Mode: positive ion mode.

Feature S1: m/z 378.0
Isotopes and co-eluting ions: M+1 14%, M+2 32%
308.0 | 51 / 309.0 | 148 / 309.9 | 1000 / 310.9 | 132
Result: Ion formula probably C15H17Cl3N3O2+. What was isolated is the M+2 isotope of that ion. RT = 227 s Collision energy 35.

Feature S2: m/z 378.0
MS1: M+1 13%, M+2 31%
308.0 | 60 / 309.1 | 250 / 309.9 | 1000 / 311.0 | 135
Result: Ion formula probably C15H17Cl3N3O2+. What was isolated is the M+2 isotope of that ion. RT = 233 s Collision energy 35.

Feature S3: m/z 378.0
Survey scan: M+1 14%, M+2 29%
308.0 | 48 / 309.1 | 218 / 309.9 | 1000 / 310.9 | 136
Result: Ion formula probably C15H17Cl3N3O2+. What was isolated is the M+2 isotope of that ion. RT = 239 s Collision energy 35.

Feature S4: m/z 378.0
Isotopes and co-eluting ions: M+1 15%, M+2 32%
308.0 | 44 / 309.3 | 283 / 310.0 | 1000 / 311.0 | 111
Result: Ion formula probably C15H17Cl3N3O2+. What was isolated is the M+2 isotope of that ion. RT = 246 s Collision energy 35.

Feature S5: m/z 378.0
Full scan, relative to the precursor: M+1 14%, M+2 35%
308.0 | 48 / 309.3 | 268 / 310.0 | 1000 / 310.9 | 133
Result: Ion formula probably C15H17Cl3N3O2+. What was isolated is the M+2 isotope of that ion. RT = 257 s Collision energy 35.

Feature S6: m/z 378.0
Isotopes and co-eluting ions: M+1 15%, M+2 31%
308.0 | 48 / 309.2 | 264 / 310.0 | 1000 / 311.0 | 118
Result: [M+H]+ of C15H16Cl3N3O2, probably Prochloraz, CCCN(CCOc1c(Cl)cc(Cl)cc1Cl)C(=O)n1ccnc1. What was isolated is the M+2 isotope of that ion. (p = 0.87). RT = 263 s Collision energy 35.

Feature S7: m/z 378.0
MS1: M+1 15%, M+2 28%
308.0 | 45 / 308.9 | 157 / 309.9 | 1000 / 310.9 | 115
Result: Ion formula probably C15H17Cl3N3O2+. What was isolated is the M+2 isotope of that ion. RT = 269 s Collision energy 35.

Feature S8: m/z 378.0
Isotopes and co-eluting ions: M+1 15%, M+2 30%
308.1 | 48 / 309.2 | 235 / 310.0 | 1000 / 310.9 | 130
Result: [M+H]+ of C15H16Cl3N3O2, probably Prochloraz, CCCN(CCOc1c(Cl)cc(Cl)cc1Cl)C(=O)n1ccnc1. What was isolated is the M+2 isotope of that ion. (p = 0.86). RT = 282 s Collision energy 35.

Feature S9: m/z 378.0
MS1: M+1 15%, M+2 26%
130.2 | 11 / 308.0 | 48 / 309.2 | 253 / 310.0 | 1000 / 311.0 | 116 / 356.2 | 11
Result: Ion formula probably C15H17Cl3N3O2+. What was isolated is the M+2 isotope of that ion. RT = 288 s Collision energy 35.

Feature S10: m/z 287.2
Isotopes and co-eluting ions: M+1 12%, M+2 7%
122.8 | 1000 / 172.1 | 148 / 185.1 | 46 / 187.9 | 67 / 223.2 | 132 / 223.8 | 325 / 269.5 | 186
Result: Ion formula probably C18H23O3+. This spectrum alone may not be enough to confirm it. RT = 333 s Collision energy 35.

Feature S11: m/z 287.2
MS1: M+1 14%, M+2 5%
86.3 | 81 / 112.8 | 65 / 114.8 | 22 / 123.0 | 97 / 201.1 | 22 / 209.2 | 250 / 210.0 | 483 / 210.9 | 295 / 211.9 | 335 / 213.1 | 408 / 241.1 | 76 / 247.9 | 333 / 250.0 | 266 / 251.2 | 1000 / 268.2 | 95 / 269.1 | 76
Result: Ion formula probably C18H23O3+. This spectrum alone may not be enough to confirm it. RT = 345 s Collision energy 35.

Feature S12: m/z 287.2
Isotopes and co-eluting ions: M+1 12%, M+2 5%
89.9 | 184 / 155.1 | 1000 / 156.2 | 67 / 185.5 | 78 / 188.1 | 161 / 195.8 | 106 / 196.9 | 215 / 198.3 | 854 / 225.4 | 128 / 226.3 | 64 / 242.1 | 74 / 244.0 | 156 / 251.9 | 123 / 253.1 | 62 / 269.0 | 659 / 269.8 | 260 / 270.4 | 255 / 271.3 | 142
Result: Ion formula probably C18H23O3+. This spectrum alone may not be enough to confirm it. RT = 350 s Collision energy 35.

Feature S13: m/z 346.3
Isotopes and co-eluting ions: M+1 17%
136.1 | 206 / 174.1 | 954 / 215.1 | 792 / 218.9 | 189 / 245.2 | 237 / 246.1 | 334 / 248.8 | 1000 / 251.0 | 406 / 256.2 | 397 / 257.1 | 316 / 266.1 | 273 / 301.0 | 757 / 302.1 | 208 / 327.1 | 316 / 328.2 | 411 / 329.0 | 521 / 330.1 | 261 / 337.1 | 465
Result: Ion formula probably C18H36NO5+. This spectrum alone may not be enough to confirm it. RT = 423 s Collision energy 35.

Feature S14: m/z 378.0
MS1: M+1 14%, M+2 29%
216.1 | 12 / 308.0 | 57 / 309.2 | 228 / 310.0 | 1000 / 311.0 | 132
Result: Ion formula probably C15H17Cl3N3O2+. What was isolated is the M+2 isotope of that ion. RT = 427 s Collision energy 35.

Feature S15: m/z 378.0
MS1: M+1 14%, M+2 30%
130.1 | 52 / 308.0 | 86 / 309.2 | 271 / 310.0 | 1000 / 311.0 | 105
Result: Ion formula C15H17Cl3N3O2+; adduct and structure open. What was isolated is the M+2 isotope of that ion. RT = 438 s Collision energy 35.

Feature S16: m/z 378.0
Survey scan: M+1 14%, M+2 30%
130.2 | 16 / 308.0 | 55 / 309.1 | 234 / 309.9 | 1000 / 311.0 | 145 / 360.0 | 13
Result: Ion formula C15H17Cl3N3O2+; adduct and structure open. What was isolated is the M+2 isotope of that ion. RT = 443 s Collision energy 35.

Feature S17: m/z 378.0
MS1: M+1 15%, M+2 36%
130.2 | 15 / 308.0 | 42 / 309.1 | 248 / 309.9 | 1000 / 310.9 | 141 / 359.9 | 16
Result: Ion formula C15H17Cl3N3O2+; adduct and structure open. What was isolated is the M+2 isotope of that ion. RT = 449 s Collision energy 35.

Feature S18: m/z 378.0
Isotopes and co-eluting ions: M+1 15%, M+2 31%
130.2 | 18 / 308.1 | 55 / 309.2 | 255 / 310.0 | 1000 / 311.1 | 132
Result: Ion formula probably C15H17Cl3N3O2+. What was isolated is the M+2 isotope of that ion. RT = 455 s Collision energy 35.

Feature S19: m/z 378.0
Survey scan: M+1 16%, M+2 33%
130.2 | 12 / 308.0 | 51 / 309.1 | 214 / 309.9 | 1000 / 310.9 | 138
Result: Ion formula probably C15H17Cl3N3O2+. What was isolated is the M+2 isotope of that ion. RT = 461 s Collision energy 35.

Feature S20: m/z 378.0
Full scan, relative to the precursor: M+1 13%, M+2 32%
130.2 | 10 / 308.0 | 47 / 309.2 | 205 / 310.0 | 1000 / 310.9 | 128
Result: Ion formula probably C15H17Cl3N3O2+. What was isolated is the M+2 isotope of that ion. RT = 472 s Collision energy 35.

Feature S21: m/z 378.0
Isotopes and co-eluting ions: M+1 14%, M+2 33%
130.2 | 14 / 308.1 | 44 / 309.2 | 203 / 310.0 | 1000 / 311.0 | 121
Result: Ion formula C15H17Cl3N3O2+; adduct and structure open. What was isolated is the M+2 isotope of that ion. RT = 478 s Collision energy 35.

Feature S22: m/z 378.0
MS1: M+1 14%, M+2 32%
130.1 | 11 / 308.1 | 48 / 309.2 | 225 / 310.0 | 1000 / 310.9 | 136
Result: Ion formula probably C15H17Cl3N3O2+. What was isolated is the M+2 isotope of that ion. RT = 484 s Collision energy 35.

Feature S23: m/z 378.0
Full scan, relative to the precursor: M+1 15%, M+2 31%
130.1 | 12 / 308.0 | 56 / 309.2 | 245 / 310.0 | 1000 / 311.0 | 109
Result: Ion formula C15H17Cl3N3O2+; adduct and structure open. What was isolated is the M+2 isotope of that ion. RT = 489 s Collision energy 35.

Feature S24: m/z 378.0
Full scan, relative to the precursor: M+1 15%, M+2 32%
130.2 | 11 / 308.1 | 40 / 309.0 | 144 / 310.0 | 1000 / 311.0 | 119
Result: Ion formula C15H17Cl3N3O2+; adduct and structure open. What was isolated is the M+2 isotope of that ion. RT = 495 s Collision energy 35.

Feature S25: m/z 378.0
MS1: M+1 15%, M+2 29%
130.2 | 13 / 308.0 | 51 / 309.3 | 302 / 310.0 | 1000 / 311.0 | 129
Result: Ion formula probably C15H17Cl3N3O2+. What was isolated is the M+2 isotope of that ion. RT = 501 s Collision energy 35.

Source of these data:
Source given for the study: Lotus japonicus
Acquired on: LTQ-FT (Thermo Fisher Scientific)
This injection: organism: Lotus japonicus; ecotype: MG-20; tissue: flower
Study: Metabolic profiling of flavonoids in Lotus japonicus
